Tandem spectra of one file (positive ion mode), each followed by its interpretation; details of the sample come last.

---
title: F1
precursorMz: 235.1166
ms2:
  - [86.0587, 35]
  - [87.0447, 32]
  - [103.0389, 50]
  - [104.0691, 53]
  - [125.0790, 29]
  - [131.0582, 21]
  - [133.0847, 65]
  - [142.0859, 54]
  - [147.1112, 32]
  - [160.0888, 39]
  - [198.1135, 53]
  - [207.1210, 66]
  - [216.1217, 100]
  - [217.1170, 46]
Mass differences fit CO to 207.1210. Small ions: 104.0691 C4H10NO2+, 87.0447 C4H7O2+, 86.0587 C4H8NO+. Retention time: 122 s.

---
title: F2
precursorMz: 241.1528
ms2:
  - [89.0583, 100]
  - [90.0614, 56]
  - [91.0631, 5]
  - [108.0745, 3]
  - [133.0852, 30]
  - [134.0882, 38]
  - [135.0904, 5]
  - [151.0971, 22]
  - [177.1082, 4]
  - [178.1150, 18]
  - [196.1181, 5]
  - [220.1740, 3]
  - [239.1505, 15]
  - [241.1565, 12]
Ion formula probably C12H21N2O3+. A better scan would help confirm this. Retention time: 123 s.

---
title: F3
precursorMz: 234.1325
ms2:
  - [86.0597, 14, "C4H8NO+"]
  - [103.0381, 5, "C4H7O3+"]
  - [104.0701, 19, "C4H10NO2+"]
  - [105.0732, 3]
  - [112.0370, 4]
  - [124.0769, 4]
  - [130.0454, 5]
  - [131.0698, 3, "C6H11O3+"]
  - [133.0856, 4, "C6H13O3+"]
  - [198.1099, 14, "C10H16NO3+"]
  - [207.1218, 5, "C9H19O5+"]
  - [216.1213, 36, "C10H18NO4+"]
  - [217.1243, 5]
  - [234.1330, 100, "precursor"]
[M+H]+ of C10H19NO5; a weak lead is Hopantenic acid, CC(C)(CO)C(O)C(=O)NCCCC(=O)O or something close to it. Retention time: 123 s.
Chance of each structure for C10H19NO5 [M+H]+: Hopantenic acid, CC(C)(CO)C(O)C(=O)NCCCC(=O)O 33%; CC(CNC(=O)C(O)C(C)(C)CO)C(=O)O 29%; CC(CC(=O)O)NC(=O)C(O)C(C)(C)CO 3%; other 35%

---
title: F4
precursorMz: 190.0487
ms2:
  - [103.0396, 5]
  - [116.0499, 1]
  - [134.0422, 2]
  - [136.9517, 2]
  - [143.8678, 2]
  - [144.0436, 25, "C9H6NO+"]
  - [145.0437, 2]
  - [147.9681, 2]
  - [155.0466, 1]
  - [162.0542, 52, "C9H8NO2+"]
  - [163.0615, 4]
  - [172.0387, 5, "C10H6NO2+"]
  - [173.0983, 1]
  - [190.0483, 100, "precursor"]
[M+H]+ of C10H7NO3, probably Kynurenic acid, O=C(O)c1cc(=O)c2ccccc2[nH]1. Likely class: Quinolines and derivatives. Retention time: 124 s.
Chance of each structure for C10H7NO3 [M+H]+: Kynurenic acid, O=C(O)c1cc(=O)c2ccccc2[nH]1 77%; 8-hydroxy-2-quinolinecarboxylic acid, O=C(O)c1ccc2cccc(O)c2n1 5%; other 18%

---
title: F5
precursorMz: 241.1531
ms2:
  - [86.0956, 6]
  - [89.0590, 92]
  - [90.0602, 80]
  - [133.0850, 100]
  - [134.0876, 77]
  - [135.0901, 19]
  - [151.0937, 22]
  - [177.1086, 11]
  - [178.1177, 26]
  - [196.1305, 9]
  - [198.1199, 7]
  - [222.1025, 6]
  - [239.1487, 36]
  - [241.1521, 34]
Ion formula probably C12H21N2O3+. A better scan would help confirm this. Retention time: 124 s.

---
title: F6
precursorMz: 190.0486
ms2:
  - [76.0381, 1]
  - [116.0484, 4, "C8H6N+"]
  - [126.0456, 1]
  - [132.0991, 1]
  - [144.0421, 17, "C9H6NO+"]
  - [145.0465, 2]
  - [157.0046, 1]
  - [162.0540, 32, "C9H8NO2+"]
  - [163.0592, 5]
  - [172.0382, 4, "C10H6NO2+"]
  - [173.0405, 1]
  - [177.0981, 1]
  - [190.0485, 100, "precursor"]
[M+H]+ of C10H7NO3, probably Kynurenic acid, O=C(O)c1cc(=O)c2ccccc2[nH]1. Likely class: Quinolines and derivatives. Retention time: 124 s.
Chance of each structure for C10H7NO3 [M+H]+: Kynurenic acid, O=C(O)c1cc(=O)c2ccccc2[nH]1 78%; 8-hydroxy-2-quinolinecarboxylic acid, O=C(O)c1ccc2cccc(O)c2n1 5%; other 17%

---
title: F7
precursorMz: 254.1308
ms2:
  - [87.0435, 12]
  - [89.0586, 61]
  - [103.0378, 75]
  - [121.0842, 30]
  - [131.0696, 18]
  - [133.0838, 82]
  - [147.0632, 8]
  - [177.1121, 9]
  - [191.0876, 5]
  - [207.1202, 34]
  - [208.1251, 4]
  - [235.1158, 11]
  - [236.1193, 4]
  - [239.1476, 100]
Small ions: 121.0842 C5H13O3+. Retention time: 124 s.

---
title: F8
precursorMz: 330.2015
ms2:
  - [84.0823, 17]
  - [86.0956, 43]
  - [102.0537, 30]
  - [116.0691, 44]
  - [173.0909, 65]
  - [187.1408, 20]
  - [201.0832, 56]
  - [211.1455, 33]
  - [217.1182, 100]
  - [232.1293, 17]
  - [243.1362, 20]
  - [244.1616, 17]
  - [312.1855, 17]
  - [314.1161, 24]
Small ions: 116.0691 C5H10NO2+, 102.0537 C4H8NO2+, 86.0956 C5H12N+. Often a marker: 86.0956 (leucine or isoleucine immonium); isomers are possible. Retention time: 125 s.

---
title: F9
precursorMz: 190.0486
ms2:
  - [89.0323, 1]
  - [94.8701, 1]
  - [100.9880, 1]
  - [110.0744, 1]
  - [116.0471, 3]
  - [139.9808, 1]
  - [142.9815, 1]
  - [144.0438, 23, "C9H6NO+"]
  - [145.0406, 2]
  - [162.0537, 36, "C9H8NO2+"]
  - [163.0566, 6]
  - [165.1075, 1]
  - [172.0373, 3, "C10H6NO2+"]
  - [190.0488, 100, "precursor"]
Likely formula C10H7NO3 ([M+H]+, ion C10H8NO3+). A better scan would help confirm this. Retention time: 126 s.
Chance of each structure for C10H7NO3 [M+H]+: Kynurenic acid, O=C(O)c1cc(=O)c2ccccc2[nH]1 28%; 8-hydroxy-2-quinolinecarboxylic acid, O=C(O)c1ccc2cccc(O)c2n1 9%; other 63%

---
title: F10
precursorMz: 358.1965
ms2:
  - [86.0952, 42, "C5H12N+"]
  - [116.0698, 67, "C5H10NO2+"]
  - [132.1013, 53, "C6H14NO2+"]
  - [133.1058, 20]
  - [181.0962, 29, "C9H13N2O2+"]
  - [209.0898, 62, "C10H13N2O3+"]
  - [215.1357, 21, "C10H19N2O3+"]
  - [227.1005, 22, "C10H15N2O4+"]
  - [229.1547, 20, "C11H21N2O3+"]
  - [242.1454, 15]
  - [243.1328, 100, "C11H19N2O4+"]
  - [245.1117, 15, "C10H17N2O5+"]
  - [340.1894, 20]
  - [358.1934, 74, "precursor"]
Likely formula C16H27N3O6 ([M+H]+, ion C16H28N3O6+). Retention time: 127 s.
Chance of each structure for C16H27N3O6 [M+H]+: Ile-Glu-Pro, CCC(C)C(N)C(=O)NC(CCC(=O)O)C(=O)N1CCCC1C(=O)O 15%; Leu-Glu-Pro, CC(C)CC(N)C(=O)NC(CCC(=O)O)C(=O)N1CCCC1C(=O)O 9%; Glu-Leu-Pro, CC(C)CC(NC(=O)C(N)CCC(=O)O)C(=O)N1CCCC1C(=O)O 8%; Glu-Ile-Pro, CCC(C)C(NC(=O)C(N)CCC(=O)O)C(=O)N1CCCC1C(=O)O 8%; other 60%

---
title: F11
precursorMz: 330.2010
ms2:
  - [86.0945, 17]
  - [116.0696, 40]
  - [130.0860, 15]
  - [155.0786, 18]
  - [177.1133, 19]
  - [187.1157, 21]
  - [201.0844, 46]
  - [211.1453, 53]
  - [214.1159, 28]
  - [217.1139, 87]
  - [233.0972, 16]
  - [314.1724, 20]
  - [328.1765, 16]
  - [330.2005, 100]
Ion formula probably C15H28N3O5+. A better scan would help confirm this. Retention time: 127 s.

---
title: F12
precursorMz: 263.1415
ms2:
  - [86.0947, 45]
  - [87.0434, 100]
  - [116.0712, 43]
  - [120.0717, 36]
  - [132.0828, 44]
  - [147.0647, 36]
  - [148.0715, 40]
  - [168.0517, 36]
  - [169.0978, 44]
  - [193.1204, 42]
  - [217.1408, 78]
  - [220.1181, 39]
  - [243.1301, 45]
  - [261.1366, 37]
Small ions: 87.0434 C4H7O2+, 86.0947 C5H12N+. Often a marker: 86.0947 (leucine or isoleucine immonium); isomers are possible. Retention time: 127 s.

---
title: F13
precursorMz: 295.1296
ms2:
  - [86.0960, 43, "C5H12N+"]
  - [101.0685, 10]
  - [120.0797, 79, "C8H10N+ phenylalanine immonium"]
  - [121.0843, 8]
  - [129.0970, 11]
  - [131.0496, 7, "C9H7O+"]
  - [166.0856, 100, "C9H12NO2+ (*NC(Cc1ccccc1)C(=O)O)"]
  - [167.0923, 13]
  - [186.0891, 11, "C12H12NO+"]
  - [232.0981, 12]
  - [237.1075, 10]
  - [278.1033, 10]
  - [293.1540, 10]
  - [295.1253, 35, "precursor"]
[M+H]+ of C14H18N2O5, probably Glutamylphenylalanine, NC(CCC(=O)NC(Cc1ccccc1)C(=O)O)C(=O)O. Likely class: Carboxylic acids and derivatives. Retention time: 129 s.
Chance of each structure for C14H18N2O5 [M+H]+: Glutamylphenylalanine, NC(CCC(=O)NC(Cc1ccccc1)C(=O)O)C(=O)O 79%; other 21%

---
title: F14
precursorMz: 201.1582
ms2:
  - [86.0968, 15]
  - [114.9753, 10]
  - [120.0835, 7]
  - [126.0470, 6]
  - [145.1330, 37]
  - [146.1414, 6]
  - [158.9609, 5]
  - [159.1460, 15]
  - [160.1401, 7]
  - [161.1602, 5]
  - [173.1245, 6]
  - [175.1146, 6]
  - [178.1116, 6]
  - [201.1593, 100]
Ion formula probably C10H21N2O2+. Retention time: 130 s.

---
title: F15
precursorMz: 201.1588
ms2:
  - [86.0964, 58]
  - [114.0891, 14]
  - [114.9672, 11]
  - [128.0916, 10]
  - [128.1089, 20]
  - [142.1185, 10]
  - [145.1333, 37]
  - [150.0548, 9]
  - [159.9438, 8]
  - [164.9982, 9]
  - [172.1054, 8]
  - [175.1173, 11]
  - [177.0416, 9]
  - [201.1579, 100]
Likely formula C10H20N2O2 ([M+H]+, ion C10H21N2O2+). Retention time: 131 s.

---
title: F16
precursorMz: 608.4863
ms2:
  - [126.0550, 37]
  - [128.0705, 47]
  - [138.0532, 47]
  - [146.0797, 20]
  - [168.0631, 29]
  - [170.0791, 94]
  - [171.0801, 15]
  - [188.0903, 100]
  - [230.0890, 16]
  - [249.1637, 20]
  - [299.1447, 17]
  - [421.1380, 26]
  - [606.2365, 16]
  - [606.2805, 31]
Small ions: 146.0797 C6H12NO3+, 128.0705 C6H10NO2+, 126.0550 C6H8NO2+. Retention time: 131 s.

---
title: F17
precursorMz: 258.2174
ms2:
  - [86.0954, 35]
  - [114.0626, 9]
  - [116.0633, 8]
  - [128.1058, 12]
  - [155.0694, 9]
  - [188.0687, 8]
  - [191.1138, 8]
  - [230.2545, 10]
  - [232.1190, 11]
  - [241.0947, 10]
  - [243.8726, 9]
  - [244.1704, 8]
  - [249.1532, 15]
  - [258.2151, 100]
Small ions: 86.0954 C5H12N+. Often a marker: 86.0954 (leucine or isoleucine immonium); isomers are possible. Retention time: 133 s.

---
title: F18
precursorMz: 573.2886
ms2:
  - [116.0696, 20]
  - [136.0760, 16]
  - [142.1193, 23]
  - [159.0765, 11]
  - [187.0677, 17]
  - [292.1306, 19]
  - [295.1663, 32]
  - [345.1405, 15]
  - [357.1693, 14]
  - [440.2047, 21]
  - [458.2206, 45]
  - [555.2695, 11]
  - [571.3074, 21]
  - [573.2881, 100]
Small ions: 136.0760 C8H10NO+, 116.0696 C5H10NO2+. Often a marker: 136.0760 (tyrosine immonium); isomers are possible. Retention time: 135 s.

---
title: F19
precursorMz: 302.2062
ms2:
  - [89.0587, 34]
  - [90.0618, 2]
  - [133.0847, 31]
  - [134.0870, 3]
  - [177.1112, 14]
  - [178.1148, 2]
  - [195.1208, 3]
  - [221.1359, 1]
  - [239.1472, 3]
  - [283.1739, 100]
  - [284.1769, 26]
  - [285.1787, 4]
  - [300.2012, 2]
Reads as magnesium adduct ion (MgC16H31O2Na+). Retention time: 135 s.

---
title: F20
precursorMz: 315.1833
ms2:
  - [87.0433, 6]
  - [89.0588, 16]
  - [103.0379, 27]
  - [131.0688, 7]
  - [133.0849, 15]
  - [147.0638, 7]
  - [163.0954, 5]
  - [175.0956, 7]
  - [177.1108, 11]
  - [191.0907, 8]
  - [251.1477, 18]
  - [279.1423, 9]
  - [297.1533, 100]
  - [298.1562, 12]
Reads as magnesium adduct ion (MgC15H31O3S+). Retention time: 137 s.

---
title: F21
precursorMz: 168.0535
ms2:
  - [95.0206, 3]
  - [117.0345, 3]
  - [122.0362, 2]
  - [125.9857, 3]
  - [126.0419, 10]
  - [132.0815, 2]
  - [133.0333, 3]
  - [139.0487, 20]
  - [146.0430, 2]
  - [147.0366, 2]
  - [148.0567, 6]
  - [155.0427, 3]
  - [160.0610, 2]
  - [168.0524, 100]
Mass differences fit C2H2O to 126.0419. Retention time: 138 s.

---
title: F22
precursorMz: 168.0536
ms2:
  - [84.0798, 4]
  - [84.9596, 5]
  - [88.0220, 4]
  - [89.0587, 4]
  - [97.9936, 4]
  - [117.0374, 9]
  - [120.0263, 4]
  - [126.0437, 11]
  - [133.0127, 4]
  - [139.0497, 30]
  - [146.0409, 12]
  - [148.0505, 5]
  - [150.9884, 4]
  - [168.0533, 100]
Mass differences fit C2H2O to 126.0437. Small ions: 89.0587 C4H9O2+. Retention time: 139 s.

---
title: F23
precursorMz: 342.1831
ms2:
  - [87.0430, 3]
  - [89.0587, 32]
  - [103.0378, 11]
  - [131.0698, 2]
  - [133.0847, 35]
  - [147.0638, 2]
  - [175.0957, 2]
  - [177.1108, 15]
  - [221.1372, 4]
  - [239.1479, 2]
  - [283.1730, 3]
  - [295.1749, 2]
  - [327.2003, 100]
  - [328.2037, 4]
Reads as magnesium adduct ion (MgC18H28N3S+). Retention time: 146 s.

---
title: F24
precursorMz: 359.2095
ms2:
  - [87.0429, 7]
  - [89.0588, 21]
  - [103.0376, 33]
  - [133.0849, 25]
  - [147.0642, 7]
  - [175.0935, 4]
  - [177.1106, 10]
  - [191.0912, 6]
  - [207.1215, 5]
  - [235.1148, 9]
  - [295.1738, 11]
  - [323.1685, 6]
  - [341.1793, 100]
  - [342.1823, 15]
Reads as magnesium adduct ion (MgC17H35O4S+). Retention time: 146 s.

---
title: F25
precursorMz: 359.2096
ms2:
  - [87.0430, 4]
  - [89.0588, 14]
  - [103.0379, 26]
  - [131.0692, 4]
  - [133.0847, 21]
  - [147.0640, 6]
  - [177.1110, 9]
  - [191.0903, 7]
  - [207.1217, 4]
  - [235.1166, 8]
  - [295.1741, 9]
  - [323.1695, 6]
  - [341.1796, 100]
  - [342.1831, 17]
Reads as magnesium adduct ion (MgC17H35O4S+). Retention time: 147 s.

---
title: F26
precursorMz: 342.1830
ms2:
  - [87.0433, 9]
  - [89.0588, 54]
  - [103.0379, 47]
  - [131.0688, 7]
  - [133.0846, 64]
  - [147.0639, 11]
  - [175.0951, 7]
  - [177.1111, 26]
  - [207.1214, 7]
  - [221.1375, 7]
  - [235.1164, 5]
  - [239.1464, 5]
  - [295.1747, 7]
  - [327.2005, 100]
Reads as magnesium adduct ion (MgC18H28N3S+). Retention time: 148 s.

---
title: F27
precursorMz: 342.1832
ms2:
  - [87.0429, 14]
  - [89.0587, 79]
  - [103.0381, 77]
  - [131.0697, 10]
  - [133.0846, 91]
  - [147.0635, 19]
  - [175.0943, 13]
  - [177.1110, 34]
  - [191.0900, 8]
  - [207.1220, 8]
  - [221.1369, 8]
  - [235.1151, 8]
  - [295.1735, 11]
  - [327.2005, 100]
Reads as magnesium adduct ion (MgC18H28N3S+). Retention time: 149 s.

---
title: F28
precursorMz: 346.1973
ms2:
  - [86.0963, 57, "C5H12N+"]
  - [89.0595, 42, "C4H9O2+"]
  - [133.0860, 69, "C6H13O3+"]
  - [150.0518, 28]
  - [187.1066, 48, "C8H15N2O3+"]
  - [201.1243, 43]
  - [214.1162, 17, "C9H16N3O3+"]
  - [215.1012, 73, "C9H15N2O4+"]
  - [229.1152, 35, "C10H17N2O4+"]
  - [233.1108, 30, "C9H17N2O5+"]
  - [327.2015, 100]
  - [328.2090, 21]
  - [329.2061, 19]
  - [346.1981, 54, "precursor"]
Likely formula C15H27N3O6 ([M+H]+, ion C15H28N3O6+). A better scan would help confirm this. Retention time: 150 s.

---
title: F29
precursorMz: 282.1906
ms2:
  - [86.0939, 6]
  - [87.0457, 3]
  - [89.0616, 16]
  - [133.0845, 32, "C6H13O3+"]
  - [158.0898, 4]
  - [165.0628, 3]
  - [175.0970, 4]
  - [177.1102, 17, "C8H17O4+"]
  - [178.1198, 7, "C11H16NO+"]
  - [263.1272, 4]
  - [265.1187, 3]
  - [265.1626, 22, "C12H25O6+"]
  - [266.1725, 6]
  - [282.1906, 100, "precursor"]
Ion formula probably C12H28NO6+. A better scan would help confirm this. Retention time: 151 s.

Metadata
Source: Homo sapiens
Instrument: maXis
Study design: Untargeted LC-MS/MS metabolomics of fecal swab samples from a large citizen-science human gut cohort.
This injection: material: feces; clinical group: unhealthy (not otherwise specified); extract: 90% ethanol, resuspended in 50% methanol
Title: AmericanGut3K dataset
Repository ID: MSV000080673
